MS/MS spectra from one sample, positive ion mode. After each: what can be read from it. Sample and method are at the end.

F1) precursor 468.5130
468.5143, 10000 "C31H66NO+ precursor"; 356.3896, 2544 "C23H50NO+ (C8H16 lost)"; 338.3785, 2260 "C23H48N+ (C8H18O lost)"; 272.2955, 1985 "C17H38NO+ (C14H28 lost)"; 340.3947, 981 "C23H50N+ (C8H16O lost)"; 339.3872, 245; 300.3274, 188 "C19H42NO+ (C12H24 lost)"; 424.4890, 128 "C29H62N+ (C2H4O lost)"; 324.3645, 77
Interpretation: C31H66NO+; most likely C31H66NO as [M]+. No structure assigned. Confidence 0.74. Eluted at 602 s.

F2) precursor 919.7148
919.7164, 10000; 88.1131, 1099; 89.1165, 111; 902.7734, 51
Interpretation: Ion formula probably C57H100KO6+. Another ion of the same compound would help confirm this. Eluted at 618 s.

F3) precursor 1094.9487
1076.9471, 10000 "C66H126NO9+ (H2O lost)"; 1094.9493, 5347 "C66H128NO10+ precursor"; 630.6175, 1417 "C42H80NO2+"; 648.6267, 1243 "C42H82NO3+"; 668.6522, 482 "C42H86NO4+"; 264.2703, 329
Interpretation: [M+H]+ of C66H127NO10; a weak lead is CCCCCCCCCCCCCC=CC(O)C(COC1OC(CO)C(O)C(O)C1OC(=O)CCCCCCCCCCCCC)NC(=O)C(O)CCCCCCCCCCCCCCCCCCCCCCCCCC or something close to it. This scan alone may not settle the call. Confidence 0.52. Eluted at 614 s.

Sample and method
Organism: Mus musculus
This injection: treatment: high-fat diet; strain: C57BL/6; material: dorsal root ganglia; time: 24 weeks of age
Data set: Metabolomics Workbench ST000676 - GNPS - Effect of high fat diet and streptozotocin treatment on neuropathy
